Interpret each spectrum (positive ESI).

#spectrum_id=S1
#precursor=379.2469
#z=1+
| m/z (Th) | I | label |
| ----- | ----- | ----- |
| 132.0804 | 100 |  |
| 240.9661 | 92 |  |
| 91.0539 | 54 | C7H7+ |
| 343.2257 | 52 | C22H31O3+ (loss of 2 H2O) |
| 123.0434 | 49 | C7H7O2+ |
| 95.0489 | 48 | C6H7O+ |
| 189.1635 | 44 | C14H21+ |
| 226.9508 | 42 |  |
| 361.2366 | 39 | C22H33O4+ (loss of H2O) |
| 121.1009 | 34 |  |
| 109.1011 | 33 | C8H13+ |
| 155.0701 | 30 | C8H11O3+ |
| 69.0698 | 26 | C5H9+ |
| 147.1167 | 25 | C11H15+ |
| 187.1476 | 24 | C14H19+ |
| 212.9712 | 23 |  |
| 235.1318 | 20 | C14H19O3+ |
| 81.0697 | 19 | C6H9+ |
| 258.9761 | 19 |  |
| 281.9925 | 19 |  |
| 323.1165 | 19 |  |
| 145.1008 | 19 | C11H13+ |
Likely formula C22H34O5 ([M+H]+, ion C22H35O5+). Observed at 738 s.

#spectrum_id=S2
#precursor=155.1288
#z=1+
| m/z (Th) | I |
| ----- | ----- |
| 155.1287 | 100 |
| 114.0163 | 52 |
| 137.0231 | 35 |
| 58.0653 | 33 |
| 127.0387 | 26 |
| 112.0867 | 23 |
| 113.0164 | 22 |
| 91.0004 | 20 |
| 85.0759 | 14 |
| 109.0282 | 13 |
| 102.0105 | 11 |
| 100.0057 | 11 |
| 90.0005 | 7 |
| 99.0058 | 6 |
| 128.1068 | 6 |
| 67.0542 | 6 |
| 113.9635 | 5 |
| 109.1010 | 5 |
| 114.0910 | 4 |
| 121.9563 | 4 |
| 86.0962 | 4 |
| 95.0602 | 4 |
The ion is C7H15N4+. This scan alone may not settle the call. Much of the strong signal is not assigned to this ion. Observed at 726 s.

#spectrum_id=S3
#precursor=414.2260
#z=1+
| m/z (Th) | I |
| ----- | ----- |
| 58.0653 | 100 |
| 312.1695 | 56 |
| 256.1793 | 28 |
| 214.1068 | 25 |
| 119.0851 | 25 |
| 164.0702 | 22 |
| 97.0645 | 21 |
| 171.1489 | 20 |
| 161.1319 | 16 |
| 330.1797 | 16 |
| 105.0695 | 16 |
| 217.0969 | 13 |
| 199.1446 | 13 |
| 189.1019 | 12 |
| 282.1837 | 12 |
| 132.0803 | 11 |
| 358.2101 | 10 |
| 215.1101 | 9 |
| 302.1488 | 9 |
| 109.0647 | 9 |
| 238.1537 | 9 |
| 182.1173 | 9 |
Losses from the precursor: C5H8O4 to 282.1837. Fragments with one fitting formula: 171.1489 C9H19N2O+, 161.1319 C12H17+, 132.0803 C9H10N+, 119.0851 C9H11+, 109.0647 C7H9O+, 105.0695 C8H9+, 97.0645 C6H9O+, 58.0653 C3H8N+. Formula: undetermined. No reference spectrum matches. Observed at 739 s.

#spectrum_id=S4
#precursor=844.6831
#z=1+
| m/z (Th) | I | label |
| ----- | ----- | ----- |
| 664.6212 | 100 | C42H82NO4+ |
| 60.0445 | 86 | C2H6NO+ |
| 262.2523 | 66 | C18H32N+ |
| 280.2627 | 56 | C18H34NO+ |
| 682.6315 | 31 | C42H84NO5+ |
| 665.6251 | 28 |  |
| 298.2732 | 23 | C18H36NO2+ |
| 646.6118 | 19 | C42H80NO3+ |
| 95.0853 | 16 | C7H11+ |
| 81.0697 | 16 | C6H9+ |
| 245.2263 | 11 | C18H29+ |
| 67.0542 | 10 | C5H7+ |
| 69.0698 | 10 | C5H9+ |
| 683.6358 | 9 |  |
| 83.0854 | 9 | C6H11+ |
| 281.2670 | 9 |  |
| 263.2322 | 9 |  |
| 109.1011 | 8 | C8H13+ |
| 93.0697 | 8 | C7H9+ |
| 384.3824 | 8 | C24H50NO2+ |
| 121.1007 | 8 |  |
| 97.1009 | 8 | C7H13+ |
A weak lead: HexCer 42:1;O4, C48H93NO10, [M+H]+. Observed at 724 s.

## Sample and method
Source: Alternaria
MS platform: Q Exactive
Sample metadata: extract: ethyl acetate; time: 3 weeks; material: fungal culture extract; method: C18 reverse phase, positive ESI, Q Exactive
Title: Chemical and Genetic Fungal Diversity
